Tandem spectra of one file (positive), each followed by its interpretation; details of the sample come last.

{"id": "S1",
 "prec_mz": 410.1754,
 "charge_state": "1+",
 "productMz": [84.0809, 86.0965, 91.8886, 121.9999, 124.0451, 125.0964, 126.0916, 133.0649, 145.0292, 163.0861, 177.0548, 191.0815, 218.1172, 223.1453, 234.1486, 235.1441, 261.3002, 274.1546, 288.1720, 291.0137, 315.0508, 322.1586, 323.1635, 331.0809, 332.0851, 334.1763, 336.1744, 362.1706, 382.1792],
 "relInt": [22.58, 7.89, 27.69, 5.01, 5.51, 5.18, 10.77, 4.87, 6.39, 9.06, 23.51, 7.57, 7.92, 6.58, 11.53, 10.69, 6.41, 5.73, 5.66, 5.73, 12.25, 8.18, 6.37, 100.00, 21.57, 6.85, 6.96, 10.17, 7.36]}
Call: Composition C19H28N3O5S+; not identified further. This scan alone may not settle the call. Much of the strong signal is not assigned to this ion. Eluted at 3.2 min.

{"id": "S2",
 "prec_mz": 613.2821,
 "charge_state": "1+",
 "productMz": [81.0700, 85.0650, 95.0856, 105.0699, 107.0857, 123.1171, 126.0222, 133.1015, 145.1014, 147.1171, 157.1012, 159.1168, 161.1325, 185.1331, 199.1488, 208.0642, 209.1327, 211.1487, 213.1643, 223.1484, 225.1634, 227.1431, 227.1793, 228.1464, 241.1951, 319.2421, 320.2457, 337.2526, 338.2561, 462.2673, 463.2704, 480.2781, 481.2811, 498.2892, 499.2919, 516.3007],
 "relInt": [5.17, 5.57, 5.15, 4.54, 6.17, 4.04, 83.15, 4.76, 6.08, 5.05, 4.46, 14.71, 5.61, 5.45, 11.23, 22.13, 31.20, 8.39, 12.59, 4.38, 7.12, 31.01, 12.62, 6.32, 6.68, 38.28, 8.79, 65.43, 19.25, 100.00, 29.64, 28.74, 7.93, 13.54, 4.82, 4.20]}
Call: Composition C26H49N2O10S2+; not identified further. Eluted at 3.4 min.
Peak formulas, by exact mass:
516.3007: C26H46NO7S+ loss of H3NO3S
241.1951: C18H25+
227.1793: C17H23+
227.1431: C16H19O+
225.1634: C17H21+
213.1643: C16H21+
211.1487: C16H19+
208.0642: C7H14NO4S+
199.1488: C15H19+
185.1331: C14H17+
161.1325: C12H17+
159.1168: C12H15+
157.1012: C12H13+
147.1171: C11H15+
145.1014: C11H13+
133.1015: C10H13+
126.0222: C2H8NO3S+
123.1171: C9H15+
107.0857: C8H11+
105.0699: C8H9+
95.0856: C7H11+
85.0650: C5H9O+
81.0700: C6H9+

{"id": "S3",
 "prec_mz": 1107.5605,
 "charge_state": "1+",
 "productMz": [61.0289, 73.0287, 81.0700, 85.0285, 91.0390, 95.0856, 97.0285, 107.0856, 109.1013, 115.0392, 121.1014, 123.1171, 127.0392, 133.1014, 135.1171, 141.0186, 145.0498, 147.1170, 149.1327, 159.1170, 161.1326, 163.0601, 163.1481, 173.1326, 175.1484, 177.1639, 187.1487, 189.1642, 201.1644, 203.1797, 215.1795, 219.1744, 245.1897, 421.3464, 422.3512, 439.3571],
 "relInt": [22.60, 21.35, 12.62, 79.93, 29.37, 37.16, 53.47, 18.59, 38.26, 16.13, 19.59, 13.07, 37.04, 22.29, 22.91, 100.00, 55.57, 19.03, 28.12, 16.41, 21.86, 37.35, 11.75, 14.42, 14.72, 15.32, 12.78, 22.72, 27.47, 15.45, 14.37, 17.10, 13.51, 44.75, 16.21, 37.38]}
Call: [M+H]+ of C53H86O24; a weak lead is CC1(C)CC2C3=CCC4C5(C)CCC(OC6OC(C(=O)O)C(O)C(O)C6OC6OC(CO)C(O)C(O)C6OC6OC(CO)C(O)C(O)C6O)C(C)(CO)C5CCC4(C)C3(C)CCC2(C)C(OC2OCC(O)C(O)C2O)C1O or something close to it. Eluted at 3.2 min.
Peak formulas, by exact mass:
439.3571: C30H47O2+
421.3464: C30H45O+
245.1897: C17H25O+
219.1744: C15H23O+
215.1795: C16H23+
203.1797: C15H23+
201.1644: C15H21+
189.1642: C14H21+
187.1487: C14H19+
177.1639: C13H21+
175.1484: C13H19+
173.1326: C13H17+
163.1481: C12H19+
163.0601: C6H11O5+
161.1326: C12H17+
159.1170: C12H15+
149.1327: C11H17+
147.1170: C11H15+
145.0498: C6H9O4+
141.0186: C6H5O4+
135.1171: C10H15+
133.1014: C10H13+
127.0392: C6H7O3+
123.1171: C9H15+
121.1014: C9H13+
115.0392: C5H7O3+
109.1013: C8H13+
107.0856: C8H11+
97.0285: C5H5O2+
95.0856: C7H11+
91.0390: C3H7O3+
85.0285: C4H5O2+
81.0700: C6H9+
73.0287: C3H5O2+
61.0289: C2H5O2+
Chance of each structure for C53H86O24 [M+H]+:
Soyasaponin A2, CC1(C)CC2C3=CCC4C5(C)CCC(OC6OC(C(=O)O)C(O)C(O)C6OC6OC(CO)C(O)C(O)C6O)C(C)(CO)C5CCC4(C)C3(C)CCC2(C)C(OC2OCC(O)C(OC3OC(CO)C(O)C(O)C3O)C2O)C1O (0.30)
CC1(C)CC2C3=CCC4C5(C)CCC(OC6OC(C(=O)O)C(O)C(O)C6OC6OC(CO)C(O)C(O)C6O)C(C)(CO)C5CCC4(C)C3(C)CCC2(C)C(OC2OCC(O)C(O)C2OC2OC(CO)C(O)C(O)C2O)C1O (0.12)
CC1(C)CC2C3=CCC4C5(C)CCC(OC6OC(C(=O)O)C(O)C(O)C6OC6OC(CO)C(O)C(O)C6OC6OC(CO)C(O)C(O)C6O)C(C)(CO)C5CCC4(C)C3(C)CCC2(C)C(OC2OCC(O)C(O)C2O)C1O (0.06)
CC1(C)CC(O)C2(CO)C(O)CC3(C)C(=CCC4C5(C)CCC(OC6OC(C(=O)O)C(O)C(OC7OCC(O)C(O)C7OC7OC(CO)C(O)C(O)C7O)C6OC6OC(CO)C(O)C(O)C6O)C(C)(C)C5CCC43C)C2C1 (0.06)
other (0.46)

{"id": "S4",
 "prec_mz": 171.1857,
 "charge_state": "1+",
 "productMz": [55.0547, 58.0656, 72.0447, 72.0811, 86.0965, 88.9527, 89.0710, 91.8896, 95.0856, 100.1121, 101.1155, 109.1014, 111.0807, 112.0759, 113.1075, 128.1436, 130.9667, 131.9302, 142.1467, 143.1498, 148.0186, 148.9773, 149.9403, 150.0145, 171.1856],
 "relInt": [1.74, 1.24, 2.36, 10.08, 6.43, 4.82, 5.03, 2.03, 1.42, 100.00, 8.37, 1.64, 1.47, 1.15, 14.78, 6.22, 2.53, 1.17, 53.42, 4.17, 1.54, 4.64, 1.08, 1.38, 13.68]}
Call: Likely formula C10H22N2 ([M+H]+, ion C10H23N2+). Eluted at 3.4 min.
Peak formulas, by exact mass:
171.1856: precursor
128.1436: C8H18N+ loss of C2H5N
113.1075: C6H13N2+ loss of C4H10
100.1121: C6H14N+ loss of C4H9N
86.0965: C5H12N+ loss of C5H11N
72.0811: C4H10N+ loss of C6H13N
Chance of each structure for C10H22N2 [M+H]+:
N,N,N',N'-tetraethylethene-1,2-diamine, CCN(C=CN(CC)CC)CC (0.17)
other (0.83)

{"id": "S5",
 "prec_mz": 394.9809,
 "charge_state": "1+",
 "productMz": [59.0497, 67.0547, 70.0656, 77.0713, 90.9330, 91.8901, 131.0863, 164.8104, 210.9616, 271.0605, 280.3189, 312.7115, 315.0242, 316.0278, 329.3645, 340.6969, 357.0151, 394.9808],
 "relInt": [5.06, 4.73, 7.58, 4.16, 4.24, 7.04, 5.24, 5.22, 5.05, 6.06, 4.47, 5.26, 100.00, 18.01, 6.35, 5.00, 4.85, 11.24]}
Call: Candidate ion formulas, none certain: C14H12BrN4O3S+ (score 0.16, explains 49%). Losses from the precursor: SO3 to 315.0242. Small ions: 131.0863 C10H11+, 70.0656 C4H8N+, 59.0497 C3H7O+. Eluted at 3.3 min.

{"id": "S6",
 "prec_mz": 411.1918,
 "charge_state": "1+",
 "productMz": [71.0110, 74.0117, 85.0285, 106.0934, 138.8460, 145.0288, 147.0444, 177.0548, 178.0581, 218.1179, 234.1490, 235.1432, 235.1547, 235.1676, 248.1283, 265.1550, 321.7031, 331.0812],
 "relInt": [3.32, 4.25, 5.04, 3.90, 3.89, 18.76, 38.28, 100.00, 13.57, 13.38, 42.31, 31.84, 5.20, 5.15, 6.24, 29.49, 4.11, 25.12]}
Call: Likely formula C23H26N2O5 ([M+H]+, ion C23H27N2O5+). Eluted at 3.3 min.
Peak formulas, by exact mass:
265.1550: C14H21N2O3+ loss of C9H6O2
248.1283: C14H18NO3+ loss of C9H9NO2
234.1490: C14H20NO2+ loss of C9H7NO3
218.1179: C13H16NO2+ loss of C10H11NO3
177.0548: C10H9O3+
147.0444: C9H7O2+
145.0288: C9H5O2+
85.0285: C4H5O2+
Chance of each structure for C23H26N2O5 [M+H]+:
COc1cc(C=CC(=O)NCCCCNC(=O)C=Cc2ccc(O)cc2)ccc1O (0.51)
Coumaroyl feruloylputrescine, COc1cc(C=CC(=O)N(CCCCN)C(=O)C=Cc2ccc(O)cc2)ccc1O (0.03)
other (0.46)

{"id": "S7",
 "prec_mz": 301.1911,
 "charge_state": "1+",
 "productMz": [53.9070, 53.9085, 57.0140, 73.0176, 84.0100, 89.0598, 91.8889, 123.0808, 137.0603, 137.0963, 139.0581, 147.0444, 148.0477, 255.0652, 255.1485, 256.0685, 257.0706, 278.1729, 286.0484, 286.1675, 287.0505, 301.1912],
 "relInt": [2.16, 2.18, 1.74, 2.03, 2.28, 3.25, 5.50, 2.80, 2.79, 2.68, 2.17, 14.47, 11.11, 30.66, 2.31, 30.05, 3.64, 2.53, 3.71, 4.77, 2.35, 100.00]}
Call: Small ions: 137.0963 C9H13O+, 137.0603 C8H9O2+, 123.0808 C8H11O+, 89.0598 C4H9O2+. Eluted at 3.3 min.

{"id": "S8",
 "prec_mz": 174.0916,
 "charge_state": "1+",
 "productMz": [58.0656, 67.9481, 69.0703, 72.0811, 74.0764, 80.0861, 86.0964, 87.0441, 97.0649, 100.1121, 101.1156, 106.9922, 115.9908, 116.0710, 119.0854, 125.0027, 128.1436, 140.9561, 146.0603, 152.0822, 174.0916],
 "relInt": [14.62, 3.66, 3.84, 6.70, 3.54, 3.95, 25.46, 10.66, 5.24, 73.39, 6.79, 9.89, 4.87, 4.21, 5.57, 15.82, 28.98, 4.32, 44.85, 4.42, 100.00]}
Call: Losses from the precursor: C2H4 to 146.0603. Small ions: 119.0854 C9H11+, 100.1121 C6H14N+. Eluted at 3.5 min.

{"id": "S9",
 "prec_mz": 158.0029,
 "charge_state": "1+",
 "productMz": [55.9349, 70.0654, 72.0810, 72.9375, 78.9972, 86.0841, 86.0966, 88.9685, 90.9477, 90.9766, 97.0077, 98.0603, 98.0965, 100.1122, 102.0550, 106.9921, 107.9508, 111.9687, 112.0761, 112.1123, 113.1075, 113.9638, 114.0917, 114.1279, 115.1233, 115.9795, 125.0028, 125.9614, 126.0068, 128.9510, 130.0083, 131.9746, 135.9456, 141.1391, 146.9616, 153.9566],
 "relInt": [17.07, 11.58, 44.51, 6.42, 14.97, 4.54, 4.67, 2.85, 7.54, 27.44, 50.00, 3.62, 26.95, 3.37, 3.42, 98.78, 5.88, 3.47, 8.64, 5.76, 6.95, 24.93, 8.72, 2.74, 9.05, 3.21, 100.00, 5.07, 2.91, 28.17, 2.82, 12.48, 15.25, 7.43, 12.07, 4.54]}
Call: No annotation. Eluted at 3.5 min.

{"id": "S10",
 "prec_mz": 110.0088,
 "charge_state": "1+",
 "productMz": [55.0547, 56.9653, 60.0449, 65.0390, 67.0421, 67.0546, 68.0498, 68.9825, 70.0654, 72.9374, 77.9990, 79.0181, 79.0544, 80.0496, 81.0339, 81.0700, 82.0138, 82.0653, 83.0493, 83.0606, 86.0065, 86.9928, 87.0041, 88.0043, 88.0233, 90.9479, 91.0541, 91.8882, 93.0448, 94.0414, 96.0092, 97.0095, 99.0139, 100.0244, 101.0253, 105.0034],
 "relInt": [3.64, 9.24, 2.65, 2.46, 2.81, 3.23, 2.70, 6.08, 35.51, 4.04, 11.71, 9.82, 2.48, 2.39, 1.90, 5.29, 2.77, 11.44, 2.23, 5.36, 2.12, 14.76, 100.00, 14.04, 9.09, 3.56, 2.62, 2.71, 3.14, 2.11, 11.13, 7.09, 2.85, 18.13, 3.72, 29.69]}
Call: Likely magnesium adduct ion: MgC3H4NO2+. Eluted at 3.5 min.

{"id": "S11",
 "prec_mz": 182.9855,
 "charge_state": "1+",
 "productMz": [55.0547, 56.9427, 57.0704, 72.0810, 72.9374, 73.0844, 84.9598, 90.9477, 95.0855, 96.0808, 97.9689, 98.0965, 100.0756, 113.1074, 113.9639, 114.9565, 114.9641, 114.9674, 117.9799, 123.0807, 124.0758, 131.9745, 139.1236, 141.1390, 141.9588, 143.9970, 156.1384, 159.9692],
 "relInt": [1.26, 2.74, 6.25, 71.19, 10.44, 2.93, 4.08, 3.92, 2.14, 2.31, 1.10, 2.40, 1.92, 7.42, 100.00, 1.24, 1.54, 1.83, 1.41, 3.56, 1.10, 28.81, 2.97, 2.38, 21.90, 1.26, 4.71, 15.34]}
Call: Likely iron adduct ion: FeC5H7N2O2+. Eluted at 3.5 min.

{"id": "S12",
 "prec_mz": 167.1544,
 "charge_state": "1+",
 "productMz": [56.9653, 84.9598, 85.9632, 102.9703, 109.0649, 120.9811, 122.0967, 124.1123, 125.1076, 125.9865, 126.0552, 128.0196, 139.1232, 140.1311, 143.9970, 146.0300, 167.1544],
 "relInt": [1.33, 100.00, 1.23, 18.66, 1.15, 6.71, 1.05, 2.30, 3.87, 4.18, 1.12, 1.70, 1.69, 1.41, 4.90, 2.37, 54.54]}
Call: Best ion formula, uncertain: C10H19N2+. This spectrum alone may not be enough to confirm it. Much of the strong signal is not assigned to this ion. Eluted at 3.6 min.

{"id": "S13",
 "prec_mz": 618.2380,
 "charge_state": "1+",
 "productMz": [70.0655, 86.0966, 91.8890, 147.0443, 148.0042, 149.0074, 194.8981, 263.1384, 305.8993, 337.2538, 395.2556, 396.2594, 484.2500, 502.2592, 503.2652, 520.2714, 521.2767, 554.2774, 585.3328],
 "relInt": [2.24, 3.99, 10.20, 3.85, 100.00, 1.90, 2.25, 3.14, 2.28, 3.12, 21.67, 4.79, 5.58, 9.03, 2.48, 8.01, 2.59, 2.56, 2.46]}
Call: [M+Na]+ of C26H45NO10S2; a weak lead is 3-Sulfocholyltaurine, CC(CCC(=O)NCCS(=O)(=O)O)C1CCC2C3C(O)CC4CC(OS(=O)(=O)O)CCC4(C)C3CC(O)C12C or something close to it. Eluted at 3.3 min.
Peak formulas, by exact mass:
520.2714: C26H43NNaO6S+ loss of H2O4S
148.0042: C2H7NNaO3S+
Chance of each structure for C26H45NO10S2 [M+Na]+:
3-Sulfocholyltaurine, CC(CCC(=O)NCCS(=O)(=O)O)C1CCC2C3C(O)CC4CC(OS(=O)(=O)O)CCC4(C)C3CC(O)C12C (0.14)
CC(CCC(=O)NCCS(=O)(=O)O)C1CCC2C3C(OS(=O)(=O)O)CC4CC(O)CCC4(C)C3CC(O)C12C (0.09)
CC(CCC(=O)NCCS(=O)(=O)O)C1CCC2C3C(OS(=O)(=O)O)C(O)C4CC(O)CCC4(C)C3CCC12C (0.07)
other (0.70)

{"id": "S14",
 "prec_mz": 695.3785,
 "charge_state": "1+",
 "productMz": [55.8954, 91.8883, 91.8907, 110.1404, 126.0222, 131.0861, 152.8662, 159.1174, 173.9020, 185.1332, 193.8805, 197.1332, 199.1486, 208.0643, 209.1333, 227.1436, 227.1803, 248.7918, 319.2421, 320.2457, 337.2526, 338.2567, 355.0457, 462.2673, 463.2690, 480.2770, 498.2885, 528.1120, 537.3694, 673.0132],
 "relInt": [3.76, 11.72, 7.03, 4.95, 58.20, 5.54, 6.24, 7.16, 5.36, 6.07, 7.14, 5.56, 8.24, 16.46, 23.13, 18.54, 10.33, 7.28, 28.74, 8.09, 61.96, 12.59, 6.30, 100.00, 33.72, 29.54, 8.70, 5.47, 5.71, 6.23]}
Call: Composition C32H59N2O12S+; not identified further. Eluted at 3.4 min.
Peak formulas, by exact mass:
498.2885: C26H44NO6S+ loss of C6H15NO6
227.1803: C17H23+
227.1436: C16H19O+
209.1333: C16H17+
208.0643: C7H14NO4S+
199.1486: C15H19+
197.1332: C15H17+
185.1332: C14H17+
159.1174: C12H15+
131.0861: C10H11+
126.0222: C2H8NO3S+

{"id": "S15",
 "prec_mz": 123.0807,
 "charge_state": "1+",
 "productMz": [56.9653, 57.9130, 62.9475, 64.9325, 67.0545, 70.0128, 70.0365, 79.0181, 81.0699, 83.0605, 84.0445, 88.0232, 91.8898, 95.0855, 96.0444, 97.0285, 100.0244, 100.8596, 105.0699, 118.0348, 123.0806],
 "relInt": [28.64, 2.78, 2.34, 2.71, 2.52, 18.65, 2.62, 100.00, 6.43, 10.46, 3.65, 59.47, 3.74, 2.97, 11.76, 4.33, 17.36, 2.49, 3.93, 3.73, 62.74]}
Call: Likely formula C8H10O ([M+H]+, ion C8H11O+). Eluted at 3.5 min.

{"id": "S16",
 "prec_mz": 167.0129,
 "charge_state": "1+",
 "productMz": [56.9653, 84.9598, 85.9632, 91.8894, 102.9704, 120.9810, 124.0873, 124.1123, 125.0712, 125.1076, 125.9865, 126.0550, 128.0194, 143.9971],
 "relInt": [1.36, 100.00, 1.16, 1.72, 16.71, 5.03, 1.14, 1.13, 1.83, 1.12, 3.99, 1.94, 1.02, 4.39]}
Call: Reads as inorganic or metal-containing ion. Eluted at 3.2 min.

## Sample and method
Organism: Mus musculus
MS platform: Q Exactive
Study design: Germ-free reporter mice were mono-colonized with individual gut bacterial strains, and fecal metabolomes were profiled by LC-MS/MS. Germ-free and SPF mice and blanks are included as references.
Run details: material: feces; treatment: mono-colonized with Fusicatenibacter saccharivorans
Study: Mono-Colonized GF Reporter Mice
